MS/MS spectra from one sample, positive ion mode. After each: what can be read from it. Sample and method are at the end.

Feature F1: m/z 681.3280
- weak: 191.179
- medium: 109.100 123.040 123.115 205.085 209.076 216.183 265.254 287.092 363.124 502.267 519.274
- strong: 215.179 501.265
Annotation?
Losses from the precursor: C6H10O5 to 519.274. Small ions: 123.115 C9H15+, 109.100 C8H13+. tR 296 s.

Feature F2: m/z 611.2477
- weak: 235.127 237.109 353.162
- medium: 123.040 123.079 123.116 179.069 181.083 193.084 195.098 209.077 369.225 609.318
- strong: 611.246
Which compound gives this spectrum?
Small ions: 123.116 C9H15+. tR 298 s.

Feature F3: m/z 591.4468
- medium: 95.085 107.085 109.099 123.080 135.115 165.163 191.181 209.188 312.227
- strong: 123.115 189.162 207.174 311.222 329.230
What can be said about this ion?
Small ions: 165.163 C12H21+, 135.115 C10H15+, 123.080 C8H11O+, 109.099 C8H13+, 107.085 C8H11+, 95.085 C7H11+. tR 300 s.

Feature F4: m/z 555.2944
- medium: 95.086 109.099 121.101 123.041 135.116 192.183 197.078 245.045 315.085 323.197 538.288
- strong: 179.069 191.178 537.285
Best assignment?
Small ions: 135.116 C10H15+, 121.101 C9H13+. tR 304 s.

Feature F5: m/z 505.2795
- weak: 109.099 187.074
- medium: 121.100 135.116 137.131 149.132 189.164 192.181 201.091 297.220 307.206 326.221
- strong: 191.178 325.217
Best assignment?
Likely formula C28H40O8 ([M+H]+, ion C28H41O8+). tR 305 s.
Peaks:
  m/z 109.099 C8H13+
  m/z 121.100 C9H13+
  m/z 135.116 C10H15+
  m/z 137.131 C10H17+
  m/z 149.132 C11H17+
  m/z 187.074 C12H11O2+
  m/z 191.178 C14H23+
  m/z 297.220 C21H29O+
Chance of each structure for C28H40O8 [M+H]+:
  yanuthone E, CC(C)=CCCC(C)=CCCC(C)=CCC12OC1C(O)C(COC(=O)CC(C)(O)CC(=O)O)=CC2=O, p=15%
  none of these, p=85%

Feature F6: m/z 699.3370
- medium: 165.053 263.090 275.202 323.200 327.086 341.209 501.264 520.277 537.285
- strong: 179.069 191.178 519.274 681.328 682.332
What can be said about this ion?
Tentative formulas, best first: C35H55O12S+ 0.27. tR 306 s.

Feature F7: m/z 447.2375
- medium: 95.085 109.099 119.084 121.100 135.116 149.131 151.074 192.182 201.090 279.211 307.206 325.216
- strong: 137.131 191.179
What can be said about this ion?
Best ion formula, uncertain: C25H35O7+. tR 306 s.
Peaks:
  m/z 95.085 C7H11+
  m/z 109.099 C8H13+
  m/z 119.084 C9H11+
  m/z 121.100 C9H13+
  m/z 135.116 C10H15+
  m/z 137.131 C10H17+
  m/z 149.131 C11H17+
  m/z 151.074 C9H11O2+
  m/z 191.179 C14H23+
  m/z 201.090 C13H13O2+
Chance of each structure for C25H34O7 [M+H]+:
  Macrophorin F, C=C1CCC2C(C)(C)CCCC2(C)C1CC12OC1C(OC(=O)CC(=O)O)C(CO)=CC2=O, p=11%
  C=C1CCC2C(C)(C)CCCC2(C)C1CC1(O)CC(=O)C(COC(=O)CC(=O)O)=CC1=O, p=10%
  Macrophorin E, C=C1CCC2C(C)(C)CCCC2(C)C1CC12OC1C(O)C(COC(=O)CC(=O)O)=CC2=O, p=3%
  none of these, p=76%

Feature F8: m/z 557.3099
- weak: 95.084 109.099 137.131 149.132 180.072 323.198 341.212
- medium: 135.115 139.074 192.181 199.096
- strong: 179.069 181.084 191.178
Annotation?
Best ion formula, uncertain: C32H45O8+. tR 310 s.
Peaks:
  m/z 95.084 C7H11+
  m/z 109.099 C8H13+
  m/z 135.115 C10H15+
  m/z 137.131 C10H17+
  m/z 139.074 C8H11O2+
  m/z 149.132 C11H17+
  m/z 179.069 C10H11O3+
  m/z 181.084 C10H13O3+
  m/z 191.178 C14H23+
  m/z 199.096 C10H15O4+
  m/z 323.198 C22H27O2+

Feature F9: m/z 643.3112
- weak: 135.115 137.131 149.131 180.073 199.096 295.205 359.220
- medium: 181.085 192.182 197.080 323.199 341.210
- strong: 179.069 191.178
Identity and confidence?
Small ions: 149.131 C11H17+, 137.131 C10H17+, 135.115 C10H15+. Tentative formulas, best first: C35H47O11+ 0.46. tR 311 s.

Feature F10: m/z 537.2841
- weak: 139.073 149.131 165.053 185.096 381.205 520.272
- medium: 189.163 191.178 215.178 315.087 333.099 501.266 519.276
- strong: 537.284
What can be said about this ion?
Small ions: 149.131 C11H17+. tR 311 s.

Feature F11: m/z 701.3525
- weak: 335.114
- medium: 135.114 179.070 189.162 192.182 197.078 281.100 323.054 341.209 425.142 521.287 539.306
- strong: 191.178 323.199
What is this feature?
Losses from the precursor: C6H12O6 to 521.287. tR 314 s.

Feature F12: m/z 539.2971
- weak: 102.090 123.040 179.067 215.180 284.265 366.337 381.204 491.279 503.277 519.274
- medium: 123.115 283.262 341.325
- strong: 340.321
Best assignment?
Best ion formula, uncertain: C32H43O7+. A better scan would help confirm this. Much of the strong signal is not assigned to this ion. tR 317 s.

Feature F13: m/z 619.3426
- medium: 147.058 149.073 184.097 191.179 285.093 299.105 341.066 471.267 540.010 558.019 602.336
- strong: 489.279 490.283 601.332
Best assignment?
Tentative formulas, best first: C29H51N2O12+ 0.43. tR 319 s.

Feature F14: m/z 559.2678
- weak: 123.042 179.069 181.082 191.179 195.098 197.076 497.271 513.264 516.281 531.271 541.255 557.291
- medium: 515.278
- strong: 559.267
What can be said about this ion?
Best ion formula, uncertain: C33H36N4NaO3+. tR 324 s.
Peaks:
  m/z 179.069 C10H11O3+
  m/z 181.082 C8H14NaO3+
  m/z 195.098 C9H16NaO3+
  m/z 531.271 C32H36N4NaO2+ loss of CO
  m/z 541.255 C33H34N4NaO2+ loss of H2O
  m/z 559.267 precursor

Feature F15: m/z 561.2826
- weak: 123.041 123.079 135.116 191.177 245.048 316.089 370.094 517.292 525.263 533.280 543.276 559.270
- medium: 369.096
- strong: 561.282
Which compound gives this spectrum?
Losses from the precursor: CO2 to 517.292. Small ions: 135.116 C10H15+. tR 326 s.

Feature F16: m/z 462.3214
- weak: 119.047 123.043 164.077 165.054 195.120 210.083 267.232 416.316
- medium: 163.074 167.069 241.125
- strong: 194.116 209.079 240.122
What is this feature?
Likely CCCCCC1CCC(C)CCCCC(=O)N(C)C(Cc2ccc(OCCO)cc2)C(=O)O1 (C27H43NO5, [M+H]+). tR 327 s.
Peaks:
  m/z 163.074 C10H11O2+
  m/z 167.069 C9H11O3+
  m/z 194.116 C11H16NO2+
  m/z 209.079 C11H13O4+
  m/z 240.122 C12H18NO4+
Chance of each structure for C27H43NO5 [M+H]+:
  CCCCCC1CCC(C)CCCCC(=O)N(C)C(Cc2ccc(OCCO)cc2)C(=O)O1, p=71%
  none of these, p=29%

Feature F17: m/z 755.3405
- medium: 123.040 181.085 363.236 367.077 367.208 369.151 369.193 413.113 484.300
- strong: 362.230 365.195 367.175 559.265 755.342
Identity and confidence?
Unknown. tR 328 s.

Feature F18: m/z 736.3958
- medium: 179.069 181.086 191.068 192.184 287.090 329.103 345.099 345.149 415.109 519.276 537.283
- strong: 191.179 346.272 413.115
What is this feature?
Not annotated. tR 330 s.

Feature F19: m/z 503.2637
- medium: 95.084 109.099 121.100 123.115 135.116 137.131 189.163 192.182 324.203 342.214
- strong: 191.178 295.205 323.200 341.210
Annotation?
Likely yanuthone D, CC(C)=CCCC(C)=CCCC(C)=CCC12OC1C(=O)C(COC(=O)CC(C)(O)CC(=O)O)=CC2=O or a close isomer (C28H38O8, [M+H]+). tR 333 s.
Peaks:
  m/z 95.084 C7H11+
  m/z 109.099 C8H13+
  m/z 121.100 C9H13+
  m/z 123.115 C9H15+
  m/z 135.116 C10H15+
  m/z 137.131 C10H17+
  m/z 189.163 C14H21+
  m/z 191.178 C14H23+
Chance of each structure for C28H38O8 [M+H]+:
  yanuthone D, CC(C)=CCCC(C)=CCCC(C)=CCC12OC1C(=O)C(COC(=O)CC(C)(O)CC(=O)O)=CC2=O, p=28%
  none of these, p=72%

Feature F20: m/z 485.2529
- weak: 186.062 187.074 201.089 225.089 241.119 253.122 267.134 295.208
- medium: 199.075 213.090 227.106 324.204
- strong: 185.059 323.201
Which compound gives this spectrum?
Composition C28H37O7+; not identified further. This ion alone may not settle the call. tR 334 s.

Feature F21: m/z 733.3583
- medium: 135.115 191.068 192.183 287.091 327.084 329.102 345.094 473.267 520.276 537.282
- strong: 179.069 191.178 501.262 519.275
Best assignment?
Small ions: 135.115 C10H15+. tR 335 s.

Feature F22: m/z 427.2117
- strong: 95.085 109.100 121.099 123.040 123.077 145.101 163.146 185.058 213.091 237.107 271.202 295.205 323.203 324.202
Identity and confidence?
Small ions: 145.101 C11H13+, 109.100 C8H13+, 95.085 C7H11+. tR 335 s.

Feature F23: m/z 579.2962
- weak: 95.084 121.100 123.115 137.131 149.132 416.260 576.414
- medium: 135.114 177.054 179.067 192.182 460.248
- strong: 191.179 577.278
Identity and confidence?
Small ions: 149.132 C11H17+, 137.131 C10H17+, 123.115 C9H15+, 121.100 C9H13+, 95.084 C7H11+. tR 337 s.

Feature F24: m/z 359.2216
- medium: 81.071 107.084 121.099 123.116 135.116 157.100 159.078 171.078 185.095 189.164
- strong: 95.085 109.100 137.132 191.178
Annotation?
Likely formula C22H30O4 ([M+H]+, ion C22H31O4+). tR 338 s.
Peaks:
  m/z 95.085 C7H11+
  m/z 107.084 C8H11+
  m/z 109.100 C8H13+
  m/z 123.116 C9H15+
  m/z 135.116 C10H15+
  m/z 137.132 C10H17+
  m/z 157.100 C12H13+
  m/z 171.078 C12H11O+
  m/z 185.095 C13H13O+
  m/z 191.178 C14H23+

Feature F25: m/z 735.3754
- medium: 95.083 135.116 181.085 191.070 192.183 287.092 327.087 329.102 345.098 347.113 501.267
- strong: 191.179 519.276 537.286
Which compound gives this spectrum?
Small ions: 135.116 C10H15+. tR 339 s.

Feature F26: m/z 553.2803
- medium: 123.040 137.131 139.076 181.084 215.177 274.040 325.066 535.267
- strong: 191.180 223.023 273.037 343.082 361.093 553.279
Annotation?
Losses from the precursor: H2O to 535.267. Small ions: 137.131 C10H17+. tR 349 s.

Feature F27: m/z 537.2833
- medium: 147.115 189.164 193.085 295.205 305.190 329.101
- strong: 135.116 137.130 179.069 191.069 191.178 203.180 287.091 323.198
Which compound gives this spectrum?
Small ions: 147.115 C11H15+, 135.116 C10H15+. tR 354 s.

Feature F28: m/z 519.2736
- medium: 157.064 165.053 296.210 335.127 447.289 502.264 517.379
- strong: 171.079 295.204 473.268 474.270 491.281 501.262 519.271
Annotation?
Losses from the precursor: H2O to 501.262. Tentative formulas, best first: C30H36FN4O3+ 0.12. tR 356 s.

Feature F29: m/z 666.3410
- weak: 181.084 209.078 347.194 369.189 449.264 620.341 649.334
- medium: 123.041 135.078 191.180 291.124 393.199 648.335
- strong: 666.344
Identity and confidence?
Unknown. tR 360 s.

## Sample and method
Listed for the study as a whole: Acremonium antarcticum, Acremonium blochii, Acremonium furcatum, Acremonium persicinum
Instrument: impact HD
Study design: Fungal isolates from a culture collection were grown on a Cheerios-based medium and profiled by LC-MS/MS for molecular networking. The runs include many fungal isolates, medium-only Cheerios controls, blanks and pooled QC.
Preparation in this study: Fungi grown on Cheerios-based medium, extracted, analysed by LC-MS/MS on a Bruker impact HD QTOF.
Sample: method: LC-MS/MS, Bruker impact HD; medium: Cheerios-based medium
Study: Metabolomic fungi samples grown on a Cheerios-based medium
